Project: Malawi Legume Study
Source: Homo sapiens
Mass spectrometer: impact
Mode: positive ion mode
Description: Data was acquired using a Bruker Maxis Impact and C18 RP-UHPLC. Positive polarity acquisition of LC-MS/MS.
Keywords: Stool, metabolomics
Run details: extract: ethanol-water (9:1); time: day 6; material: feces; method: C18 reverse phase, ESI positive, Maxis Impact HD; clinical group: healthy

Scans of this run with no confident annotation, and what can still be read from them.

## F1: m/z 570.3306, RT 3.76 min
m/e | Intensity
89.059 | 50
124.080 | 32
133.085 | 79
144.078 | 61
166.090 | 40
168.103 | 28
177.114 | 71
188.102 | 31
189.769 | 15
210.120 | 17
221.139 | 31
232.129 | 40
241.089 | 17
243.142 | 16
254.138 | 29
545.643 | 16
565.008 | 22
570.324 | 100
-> By mass alone: 168.103 C9H14NO2+, 89.059 C4H9O2+.

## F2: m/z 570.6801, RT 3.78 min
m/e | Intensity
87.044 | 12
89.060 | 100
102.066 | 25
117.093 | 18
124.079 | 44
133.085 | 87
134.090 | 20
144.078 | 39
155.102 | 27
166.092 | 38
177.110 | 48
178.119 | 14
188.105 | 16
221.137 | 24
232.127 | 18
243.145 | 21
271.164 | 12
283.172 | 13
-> By mass alone: 89.060 C4H9O2+, 87.044 C4H7O2+.

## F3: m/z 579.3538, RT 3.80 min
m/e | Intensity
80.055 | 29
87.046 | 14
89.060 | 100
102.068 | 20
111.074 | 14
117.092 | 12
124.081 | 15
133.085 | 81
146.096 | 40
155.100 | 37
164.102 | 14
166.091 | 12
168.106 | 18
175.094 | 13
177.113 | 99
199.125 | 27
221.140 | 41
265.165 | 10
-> By mass alone: 117.092 C6H13O2+, 89.060 C4H9O2+.

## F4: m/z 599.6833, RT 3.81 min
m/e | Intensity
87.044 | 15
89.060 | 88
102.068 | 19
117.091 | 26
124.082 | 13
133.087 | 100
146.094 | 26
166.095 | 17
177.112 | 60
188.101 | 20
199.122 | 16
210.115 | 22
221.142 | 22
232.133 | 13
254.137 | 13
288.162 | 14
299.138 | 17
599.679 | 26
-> By mass alone: 89.060 C4H9O2+, 87.044 C4H7O2+.

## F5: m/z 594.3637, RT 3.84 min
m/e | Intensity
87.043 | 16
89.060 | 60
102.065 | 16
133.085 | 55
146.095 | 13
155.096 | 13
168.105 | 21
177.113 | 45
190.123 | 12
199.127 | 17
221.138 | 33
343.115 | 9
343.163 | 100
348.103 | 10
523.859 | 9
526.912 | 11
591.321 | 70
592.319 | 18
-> By mass alone: 89.060 C4H9O2+, 87.043 C4H7O2+.

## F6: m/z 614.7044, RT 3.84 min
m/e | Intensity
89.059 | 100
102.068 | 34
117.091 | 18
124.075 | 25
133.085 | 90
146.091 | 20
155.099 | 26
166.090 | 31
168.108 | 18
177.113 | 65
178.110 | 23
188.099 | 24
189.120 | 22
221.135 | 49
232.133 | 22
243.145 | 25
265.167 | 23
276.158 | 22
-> By mass alone: 146.091 C5H12N3O2+, 89.059 C4H9O2+.

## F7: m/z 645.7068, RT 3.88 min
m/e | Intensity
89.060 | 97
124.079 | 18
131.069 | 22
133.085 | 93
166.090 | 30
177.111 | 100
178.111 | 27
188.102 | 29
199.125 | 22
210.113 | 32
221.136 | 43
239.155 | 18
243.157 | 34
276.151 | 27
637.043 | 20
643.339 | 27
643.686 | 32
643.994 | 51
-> By mass alone: 89.060 C4H9O2+.

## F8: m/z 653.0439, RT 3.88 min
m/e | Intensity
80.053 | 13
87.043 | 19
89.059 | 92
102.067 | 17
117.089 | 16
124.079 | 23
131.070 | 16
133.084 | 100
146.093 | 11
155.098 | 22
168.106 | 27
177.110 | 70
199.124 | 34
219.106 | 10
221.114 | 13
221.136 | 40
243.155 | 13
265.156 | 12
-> By mass alone: 89.059 C4H9O2+, 87.043 C4H7O2+.

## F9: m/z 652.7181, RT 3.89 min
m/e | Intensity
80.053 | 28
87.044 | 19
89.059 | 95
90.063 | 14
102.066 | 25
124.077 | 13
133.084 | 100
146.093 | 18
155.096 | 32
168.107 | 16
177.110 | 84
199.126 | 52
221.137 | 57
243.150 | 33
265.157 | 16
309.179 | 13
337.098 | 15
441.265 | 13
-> By mass alone: 89.059 C4H9O2+, 87.044 C4H7O2+.

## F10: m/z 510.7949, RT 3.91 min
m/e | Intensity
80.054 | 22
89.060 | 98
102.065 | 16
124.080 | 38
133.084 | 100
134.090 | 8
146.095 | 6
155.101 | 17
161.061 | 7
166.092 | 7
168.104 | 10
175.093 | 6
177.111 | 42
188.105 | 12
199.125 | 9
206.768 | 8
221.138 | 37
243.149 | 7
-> By mass alone: 102.065 C3H8N3O+, 89.060 C4H9O2+.

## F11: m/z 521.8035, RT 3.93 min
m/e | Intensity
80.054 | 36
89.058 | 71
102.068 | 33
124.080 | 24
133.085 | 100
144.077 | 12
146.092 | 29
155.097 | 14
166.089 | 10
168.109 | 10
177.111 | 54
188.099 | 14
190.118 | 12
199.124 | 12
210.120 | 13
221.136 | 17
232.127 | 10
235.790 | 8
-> By mass alone: 89.058 C4H9O2+.

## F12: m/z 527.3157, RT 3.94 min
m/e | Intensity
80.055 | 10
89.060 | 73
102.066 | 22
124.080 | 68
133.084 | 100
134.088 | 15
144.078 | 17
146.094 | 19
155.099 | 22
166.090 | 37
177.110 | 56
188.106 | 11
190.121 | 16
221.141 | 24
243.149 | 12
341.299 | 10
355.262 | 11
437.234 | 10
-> By mass alone: 89.060 C4H9O2+.

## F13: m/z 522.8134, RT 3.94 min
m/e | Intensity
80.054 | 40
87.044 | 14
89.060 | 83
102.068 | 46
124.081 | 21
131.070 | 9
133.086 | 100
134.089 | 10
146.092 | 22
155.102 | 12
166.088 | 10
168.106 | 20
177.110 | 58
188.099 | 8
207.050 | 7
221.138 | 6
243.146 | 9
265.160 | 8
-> By mass alone: 89.060 C4H9O2+, 87.044 C4H7O2+.

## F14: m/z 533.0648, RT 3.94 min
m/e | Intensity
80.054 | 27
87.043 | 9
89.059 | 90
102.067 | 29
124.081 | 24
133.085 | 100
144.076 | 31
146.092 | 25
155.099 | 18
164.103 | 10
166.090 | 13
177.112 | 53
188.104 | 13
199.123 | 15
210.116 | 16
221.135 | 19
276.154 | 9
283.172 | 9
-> By mass alone: 144.076 C5H10N3O2+, 89.059 C4H9O2+.

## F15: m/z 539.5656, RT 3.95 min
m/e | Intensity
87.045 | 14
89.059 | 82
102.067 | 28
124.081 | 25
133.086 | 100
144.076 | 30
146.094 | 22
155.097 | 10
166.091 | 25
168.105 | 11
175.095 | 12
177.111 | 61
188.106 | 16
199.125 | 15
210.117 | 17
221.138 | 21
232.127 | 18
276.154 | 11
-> By mass alone: 144.076 C5H10N3O2+, 89.059 C4H9O2+, 87.045 C4H7O2+.

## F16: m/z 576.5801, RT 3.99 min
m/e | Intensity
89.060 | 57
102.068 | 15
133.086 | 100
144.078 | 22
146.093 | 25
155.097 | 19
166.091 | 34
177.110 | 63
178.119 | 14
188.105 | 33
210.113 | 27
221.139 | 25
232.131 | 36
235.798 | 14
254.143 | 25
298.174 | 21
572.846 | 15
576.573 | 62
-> By mass alone: 89.060 C4H9O2+.

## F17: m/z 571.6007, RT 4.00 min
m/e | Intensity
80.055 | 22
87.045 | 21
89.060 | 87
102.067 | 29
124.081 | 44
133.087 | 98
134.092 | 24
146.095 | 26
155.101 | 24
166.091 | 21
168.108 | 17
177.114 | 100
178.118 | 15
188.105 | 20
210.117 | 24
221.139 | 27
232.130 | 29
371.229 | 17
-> By mass alone: 89.060 C4H9O2+, 87.045 C4H7O2+.

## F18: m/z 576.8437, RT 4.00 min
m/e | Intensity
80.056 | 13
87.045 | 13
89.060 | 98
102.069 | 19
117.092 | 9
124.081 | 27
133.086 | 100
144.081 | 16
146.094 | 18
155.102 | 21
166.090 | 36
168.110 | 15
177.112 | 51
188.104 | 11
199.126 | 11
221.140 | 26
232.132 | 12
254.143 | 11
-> By mass alone: 144.081 C10H10N+, 89.060 C4H9O2+, 87.045 C4H7O2+.

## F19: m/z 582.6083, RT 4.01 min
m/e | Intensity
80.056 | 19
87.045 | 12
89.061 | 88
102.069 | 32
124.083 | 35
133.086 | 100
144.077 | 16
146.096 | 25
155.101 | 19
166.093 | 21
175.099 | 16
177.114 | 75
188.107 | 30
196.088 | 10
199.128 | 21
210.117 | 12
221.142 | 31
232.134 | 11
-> By mass alone: 89.061 C4H9O2+, 87.045 C4H7O2+.

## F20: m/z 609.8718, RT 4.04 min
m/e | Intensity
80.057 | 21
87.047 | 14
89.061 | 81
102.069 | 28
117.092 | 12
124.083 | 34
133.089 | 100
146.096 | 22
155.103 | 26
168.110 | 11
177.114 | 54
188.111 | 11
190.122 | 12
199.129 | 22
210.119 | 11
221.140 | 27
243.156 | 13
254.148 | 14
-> By mass alone: 146.096 C10H12N+, 89.061 C4H9O2+.

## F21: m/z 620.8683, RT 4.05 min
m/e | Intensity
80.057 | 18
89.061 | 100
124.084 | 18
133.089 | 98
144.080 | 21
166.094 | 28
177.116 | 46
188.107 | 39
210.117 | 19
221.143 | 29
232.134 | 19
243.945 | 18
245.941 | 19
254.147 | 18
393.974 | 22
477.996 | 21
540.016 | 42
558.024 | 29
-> By mass alone: 89.061 C4H9O2+.

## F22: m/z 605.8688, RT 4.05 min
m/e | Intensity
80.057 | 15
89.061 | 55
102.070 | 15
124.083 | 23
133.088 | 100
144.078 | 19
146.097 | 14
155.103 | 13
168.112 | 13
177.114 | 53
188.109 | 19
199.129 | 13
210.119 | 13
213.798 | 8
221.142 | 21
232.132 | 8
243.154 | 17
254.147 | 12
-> By mass alone: 146.097 C10H12N+, 89.061 C4H9O2+.

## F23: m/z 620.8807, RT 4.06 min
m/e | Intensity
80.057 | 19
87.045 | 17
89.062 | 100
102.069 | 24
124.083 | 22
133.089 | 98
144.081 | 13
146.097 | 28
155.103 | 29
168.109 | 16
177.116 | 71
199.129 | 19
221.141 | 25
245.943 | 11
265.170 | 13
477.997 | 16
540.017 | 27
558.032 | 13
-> By mass alone: 146.097 C10H12N+, 144.081 C10H10N+, 87.045 C4H7O2+.

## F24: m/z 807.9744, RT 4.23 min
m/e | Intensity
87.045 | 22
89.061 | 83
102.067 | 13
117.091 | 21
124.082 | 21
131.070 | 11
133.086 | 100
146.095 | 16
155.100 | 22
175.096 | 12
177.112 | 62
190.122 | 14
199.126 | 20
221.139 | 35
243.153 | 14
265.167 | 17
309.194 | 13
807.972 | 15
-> By mass alone: 89.061 C4H9O2+, 87.045 C4H7O2+.

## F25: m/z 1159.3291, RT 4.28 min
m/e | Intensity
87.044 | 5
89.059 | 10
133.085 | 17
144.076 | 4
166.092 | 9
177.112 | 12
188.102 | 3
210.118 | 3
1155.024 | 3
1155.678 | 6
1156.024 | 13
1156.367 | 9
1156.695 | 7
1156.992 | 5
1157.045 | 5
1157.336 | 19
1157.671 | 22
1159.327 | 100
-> By mass alone: 144.076 C5H10N3O2+, 89.059 C4H9O2+, 87.044 C4H7O2+.
